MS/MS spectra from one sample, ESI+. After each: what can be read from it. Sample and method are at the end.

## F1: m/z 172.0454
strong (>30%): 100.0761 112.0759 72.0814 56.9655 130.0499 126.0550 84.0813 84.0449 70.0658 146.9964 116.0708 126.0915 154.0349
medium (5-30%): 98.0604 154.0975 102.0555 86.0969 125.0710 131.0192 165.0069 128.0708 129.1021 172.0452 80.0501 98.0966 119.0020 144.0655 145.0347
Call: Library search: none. Formula: undetermined. Losses from the precursor: H2O to 154.0349, HCN to 145.0347. Fragments with one fitting formula: 102.0555 C4H8NO2+. Elutes at 21 s.

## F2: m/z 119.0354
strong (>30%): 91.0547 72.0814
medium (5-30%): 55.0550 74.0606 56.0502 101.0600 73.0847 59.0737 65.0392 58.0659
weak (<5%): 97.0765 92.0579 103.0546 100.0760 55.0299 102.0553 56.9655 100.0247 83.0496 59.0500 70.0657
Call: The ion is C5H3N4+. Another ion of the same compound would help confirm this. Some main peaks are unassigned, so the spectrum may be mixed. Elutes at 21 s.

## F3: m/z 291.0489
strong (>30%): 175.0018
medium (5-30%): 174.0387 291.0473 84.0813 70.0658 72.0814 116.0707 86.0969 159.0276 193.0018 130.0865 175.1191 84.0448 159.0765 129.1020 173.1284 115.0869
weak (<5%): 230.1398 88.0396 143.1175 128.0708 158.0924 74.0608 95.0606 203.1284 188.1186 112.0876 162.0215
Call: Tentative composition C10H12KN4O4+. Another ion of the same compound would help confirm this. Confidence 0.52. Elutes at 22 s.
Peaks:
  70.0658 C4H8N+
  72.0814 C4H10N+
  74.0608 C3H8NO+
  84.0448 C4H6NO+
  84.0813 C5H10N+
  88.0396 C3H6NO2+
  95.0606 C5H7N2+ loss of C5H5KN2O4
  116.0707 C5H10NO2+ loss of C5H2KN3O2
  128.0708 C6H10NO2+ loss of C4H2KN3O2
  159.0765 C6H11N2O3+ loss of C4HKN2O
  174.0387 C4H6N4O4+•
  193.0018 C6H6KN2O3+ loss of C4H6N2O
  291.0473 C10H12KN4O4+ (precursor)

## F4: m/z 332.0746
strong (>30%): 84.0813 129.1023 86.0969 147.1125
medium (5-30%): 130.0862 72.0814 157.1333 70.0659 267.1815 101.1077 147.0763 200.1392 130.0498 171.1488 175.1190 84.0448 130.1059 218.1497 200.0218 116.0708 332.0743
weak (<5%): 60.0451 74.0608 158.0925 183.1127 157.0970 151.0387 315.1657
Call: Tentative composition C10H15N5O6P+. This scan alone may not settle the call. Confidence 0.55. Elutes at 22 s.
Peaks:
  60.0451 C2H6NO+
  70.0659 C4H8N+
  72.0814 C4H10N+
  74.0608 C3H8NO+
  84.0448 C4H6NO+
  84.0813 C5H10N+
  86.0969 C5H12N+
  116.0708 C5H10NO2+
  129.1023 C6H13N2O+
  130.0498 C5H8NO3+
  130.0862 C6H12NO2+
  147.0763 C5H11N2O3+ loss of C5H4N3O3P
  157.0970 C7H13N2O2+ loss of C3H2N3O4P
  158.0925 C6H12N3O2+ loss of C4H3N2O4P
  183.1127 C9H15N2O2+ loss of CN3O4P
  200.0218 C6H7N3O3P+ loss of C4H8N2O3
  332.0743 C10H15N5O6P+ (precursor)
Candidates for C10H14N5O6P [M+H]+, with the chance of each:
  Deoxyadenosine monophosphate, Nc1ncnc2c1ncn2C1CC(O)C(COP(=O)(O)O)O1 0.17
  Nc1ncnc2c1ncn2C1CC(OP(=O)(O)O)C(CO)O1 0.04
  other 0.79

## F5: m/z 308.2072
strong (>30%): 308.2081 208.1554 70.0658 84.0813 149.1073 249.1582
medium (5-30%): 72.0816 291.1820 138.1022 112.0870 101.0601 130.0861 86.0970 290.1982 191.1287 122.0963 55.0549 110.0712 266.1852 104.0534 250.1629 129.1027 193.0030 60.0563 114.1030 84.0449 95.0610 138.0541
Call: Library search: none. Formula: undetermined. Losses from the precursor: NH3 to 291.1820, H2O to 290.1982. Fragments with one fitting formula: 149.1073 C9H13N2+, 138.1022 C7H12N3+, 130.0861 C6H12NO2+, 129.1027 C6H13N2O+, 114.1030 C5H12N3+, 112.0870 C5H10N3+, 110.0712 C5H8N3+, 101.0601 C5H9O2+, 95.0610 C5H7N2+, 86.0970 C5H12N+, 84.0813 C5H10N+, 84.0449 C4H6NO+. Elutes at 23 s.

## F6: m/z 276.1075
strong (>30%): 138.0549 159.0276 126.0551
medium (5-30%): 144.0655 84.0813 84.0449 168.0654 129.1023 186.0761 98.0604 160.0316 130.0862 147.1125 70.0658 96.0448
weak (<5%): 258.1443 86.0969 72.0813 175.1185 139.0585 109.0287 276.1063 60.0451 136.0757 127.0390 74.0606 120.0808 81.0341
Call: Likely N-Acetylmuramic Acid, CC(=O)NC1C(O)OC(CO)C(O)C1OC(C)C(=O)O (C11H19NO8, [M+H-H2O]+). Class: Organooxygen compounds. Confidence 0.72. Elutes at 23 s.
Peaks:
  70.0658 C4H8N+
  72.0813 C4H10N+
  84.0449 C4H6NO+ loss of C7H12O6
  84.0813 C5H10N+ loss of C6H8O7
  86.0969 C5H12N+ loss of C6H6O7
  96.0448 C5H6NO+ loss of C6H12O6
  98.0604 C5H8NO+ loss of C6H10O6
  126.0551 C6H8NO2+ loss of C5H10O5
  130.0862 C6H12NO2+ loss of C5H6O5
  138.0549 C7H8NO2+ loss of C4H10O5
  144.0655 C6H10NO3+ loss of C5H8O4
  168.0654 C8H10NO3+ loss of C3H8O4
  186.0761 C8H12NO4+ loss of C3H6O3
  276.1063 C11H18NO7+ (precursor)
Candidates, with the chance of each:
  N-Acetylmuramic Acid, CC(=O)NC1C(O)OC(CO)C(O)C1OC(C)C(=O)O as [M+H-H2O]+ 0.72
  CC(O)=NC1C2OCC(O2)C(O)C1OC(C)C(=O)O as [M+H]+ 0.17
  other 0.11

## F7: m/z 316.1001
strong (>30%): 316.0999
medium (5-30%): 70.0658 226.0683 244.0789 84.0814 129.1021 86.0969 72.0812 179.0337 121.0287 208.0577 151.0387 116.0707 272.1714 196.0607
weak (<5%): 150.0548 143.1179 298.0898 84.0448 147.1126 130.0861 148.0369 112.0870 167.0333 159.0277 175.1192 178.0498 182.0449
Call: Tentatively N-Acetylmuramic Acid, CC(=O)NC1C(O)OC(CO)C(O)C1OC(C)C(=O)O or a related isomer (C11H19NO8, [M+Na]+). Class: Organooxygen compounds. Confidence 0.70. Elutes at 23 s.
Peaks:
  70.0658 C4H8N+
  72.0812 C4H10N+
  84.0448 C4H6NO+
  84.0814 C5H10N+
  86.0969 C5H12N+
  116.0707 C5H10NO2+
  121.0287 C7H5O2+ loss of C4H14NNaO6
  130.0861 C6H12NO2+ loss of C5H7NaO6
  148.0369 C6H7NNaO2+ loss of C5H12O6
  150.0548 C8H8NO2+ loss of C3H11NaO6
  151.0387 C8H7O3+ loss of C3H12NNaO5
  167.0333 C8H7O4+ loss of C3H12NNaO4
  178.0498 C9H8NO3+ loss of C2H11NaO5
  179.0337 C9H7O4+ loss of C2H12NNaO4
  182.0449 C8H8NO4+ loss of C3H11NaO4
  196.0607 C9H10NO4+ loss of C2H9NaO4
  208.0577 C8H11NNaO4+ loss of C3H8O4
  226.0683 C8H13NNaO5+ loss of C3H6O3
  244.0789 C8H15NNaO6+ loss of C3H4O2
  298.0898 C11H17NNaO7+ loss of H2O
  316.0999 C11H19NNaO8+ (precursor)
Candidates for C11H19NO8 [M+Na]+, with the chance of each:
  N-Acetylmuramic Acid, CC(=O)NC1C(O)OC(CO)C(O)C1OC(C)C(=O)O 0.49
  other 0.51

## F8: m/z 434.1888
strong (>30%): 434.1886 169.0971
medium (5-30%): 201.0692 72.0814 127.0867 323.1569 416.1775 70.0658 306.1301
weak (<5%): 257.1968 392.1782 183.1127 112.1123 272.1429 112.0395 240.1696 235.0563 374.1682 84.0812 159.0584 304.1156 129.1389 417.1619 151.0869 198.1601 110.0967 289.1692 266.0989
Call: C17H32N5O4S2+; most likely C17H31N5O4S2 as [M+H]+. No structure assigned. Confidence 0.87. Elutes at 24 s.
Peaks:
  70.0658 C4H8N+
  72.0814 C4H10N+
  84.0812 C5H10N+
  110.0967 C7H12N+
  112.0395 C5H6NO2+
  112.1123 C7H14N+
  127.0867 C6H11N2O+
  129.1389 C7H17N2+
  151.0869 C8H11N2O+
  159.0584 C6H11N2OS+
  169.0971 C8H13N2O2+
  183.1127 C9H15N2O2+
  198.1601 C10H20N3O+
  235.0563 C8H15N2O2S2+ loss of C9H17N3O2
  257.1968 C12H25N4O2+ loss of C5H7NO2S2
  266.0989 C9H20N3O2S2+ loss of C8H12N2O2
  272.1429 C12H22N3O2S+ loss of C5H10N2O2S
  289.1692 C12H25N4O2S+ loss of C5H7NO2S
  304.1156 C12H22N3O2S2+ loss of C5H10N2O2
  306.1301 C12H24N3O2S2+ loss of C5H8N2O2
  323.1569 C12H27N4O2S2+ loss of C5H5NO2
  374.1682 C15H28N5O2S2+ loss of C2H4O2
  392.1782 C15H30N5O3S2+ loss of C2H2O
  416.1775 C17H30N5O3S2+ loss of H2O
  417.1619 C17H29N4O4S2+ loss of NH3
  434.1886 C17H32N5O4S2+ (precursor)

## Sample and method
Organism: Rattus norvegicus
MS platform: Q Exactive
Study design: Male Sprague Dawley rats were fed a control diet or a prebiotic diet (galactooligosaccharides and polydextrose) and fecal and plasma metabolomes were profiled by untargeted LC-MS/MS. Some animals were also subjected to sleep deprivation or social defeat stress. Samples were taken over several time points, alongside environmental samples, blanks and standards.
Run details: method: C18 reverse phase, positive mode, Q Exactive; extract: methanol-water methanol-water (1:1); material: feces; treatment: control diet; strain: Sprague Dawley; time: time point 3; latitude and longitude as deposited: 42.06 N, 87.67 W; sleep: sleep deprivation
Project: ONR Primary - Stool and Plasma
